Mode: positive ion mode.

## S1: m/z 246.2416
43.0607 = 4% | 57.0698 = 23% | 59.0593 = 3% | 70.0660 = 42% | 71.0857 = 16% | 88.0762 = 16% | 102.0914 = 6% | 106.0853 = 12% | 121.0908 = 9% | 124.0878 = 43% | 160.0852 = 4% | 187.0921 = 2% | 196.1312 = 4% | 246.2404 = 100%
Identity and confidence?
Low-mass fragments fit 106.0853 C4H12NO2+, 102.0914 C5H12NO+, 88.0762 C4H10NO+, 71.0857 C5H11+, 57.0698 C4H9+. No confident formula. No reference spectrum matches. Eluted at 138.1 min.

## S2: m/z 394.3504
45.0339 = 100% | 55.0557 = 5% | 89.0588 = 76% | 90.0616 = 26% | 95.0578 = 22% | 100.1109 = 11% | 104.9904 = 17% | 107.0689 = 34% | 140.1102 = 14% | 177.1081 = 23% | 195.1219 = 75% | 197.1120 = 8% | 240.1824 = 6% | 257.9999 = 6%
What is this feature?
Ion C21H48NO5+, likely [M+NH4]+ of C21H44O5; structure open. Likely class: Organooxygen compounds. This scan alone may not settle the call. Eluted at 138.2 min.
Chance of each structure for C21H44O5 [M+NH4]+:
  2-[2-[2-(2-tridecoxyethoxy)ethoxy]ethoxy]ethanol, CCCCCCCCCCCCCOCCOCCOCCOCCO (0.12)
  2-[2-[2-(2-tridecan-7-yloxyethoxy)ethoxy]ethoxy]ethanol, CCCCCCC(CCCCCC)OCCOCCOCCOCCO (0.06)
  CCCCCCCCCCCC(C)OCCOCCOCCOCCO (in silico) (0.04)
  something else (0.78)
Peak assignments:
  m/z 45.0339 C2H5O+
  m/z 195.1219 C8H19O5+

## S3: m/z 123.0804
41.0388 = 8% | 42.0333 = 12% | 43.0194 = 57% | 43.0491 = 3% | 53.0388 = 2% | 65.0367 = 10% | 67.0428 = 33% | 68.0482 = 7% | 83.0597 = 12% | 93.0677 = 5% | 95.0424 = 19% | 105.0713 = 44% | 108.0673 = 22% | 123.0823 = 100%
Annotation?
Low-mass fragments fit 83.0597 C4H7N2+, 41.0388 C3H5+. No confident formula. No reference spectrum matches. Eluted at 138.2 min.

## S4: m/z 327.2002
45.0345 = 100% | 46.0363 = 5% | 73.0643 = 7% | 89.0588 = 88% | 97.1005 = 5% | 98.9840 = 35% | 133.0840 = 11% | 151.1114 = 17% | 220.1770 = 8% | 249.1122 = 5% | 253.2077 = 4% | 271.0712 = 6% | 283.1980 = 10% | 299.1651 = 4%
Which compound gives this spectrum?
Tentative composition C14H31O8+. Another ion of the same compound would help confirm this. Eluted at 138.2 min.

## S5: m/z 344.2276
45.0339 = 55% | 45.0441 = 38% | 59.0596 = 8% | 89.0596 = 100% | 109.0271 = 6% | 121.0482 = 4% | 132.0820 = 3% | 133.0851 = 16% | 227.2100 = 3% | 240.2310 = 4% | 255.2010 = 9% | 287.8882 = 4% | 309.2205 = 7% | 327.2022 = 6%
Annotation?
Tentative formulas, best first: C15H30N5O4+ (82% of fragment height). Top candidate: [M+H]+ of C15H29N5O4. Under C15H30N5O4+: assigned ions: 327.2022 C15H27N4O4+, 59.0596 C2H7N2+, 45.0339 C2H5O+. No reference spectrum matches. Eluted at 138.2 min.

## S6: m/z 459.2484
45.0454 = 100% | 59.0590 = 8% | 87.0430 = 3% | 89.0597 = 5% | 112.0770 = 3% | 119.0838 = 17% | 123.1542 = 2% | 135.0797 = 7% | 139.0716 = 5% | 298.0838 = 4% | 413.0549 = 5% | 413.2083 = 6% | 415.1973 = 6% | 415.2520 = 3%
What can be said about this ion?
Tentative formulas, best first: C25H35N2O6+ (59% of fragment height). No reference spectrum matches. Eluted at 138.4 min.

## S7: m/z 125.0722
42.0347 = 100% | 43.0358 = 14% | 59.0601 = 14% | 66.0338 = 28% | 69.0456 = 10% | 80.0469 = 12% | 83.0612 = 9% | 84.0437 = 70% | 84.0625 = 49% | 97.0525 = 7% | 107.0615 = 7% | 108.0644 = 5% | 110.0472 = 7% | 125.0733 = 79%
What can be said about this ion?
Low-mass fragments fit 83.0612 C4H7N2+, 66.0338 C4H4N+, 59.0601 C2H7N2+, 42.0347 C2H4N+. No confident formula. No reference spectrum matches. Eluted at 138.4 min.

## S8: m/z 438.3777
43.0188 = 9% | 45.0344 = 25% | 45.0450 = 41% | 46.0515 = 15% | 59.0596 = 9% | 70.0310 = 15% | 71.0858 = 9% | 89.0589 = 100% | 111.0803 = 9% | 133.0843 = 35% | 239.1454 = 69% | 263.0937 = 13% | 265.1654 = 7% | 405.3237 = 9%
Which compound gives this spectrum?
Tentative composition C23H52NO6+. Eluted at 138.8 min.

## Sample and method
Organism or sample type: Homo sapiens
Acquired on: 6545 Q-TOF LC/MS
Project: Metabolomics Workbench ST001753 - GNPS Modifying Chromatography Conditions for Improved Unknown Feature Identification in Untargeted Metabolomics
Keywords: GNPS
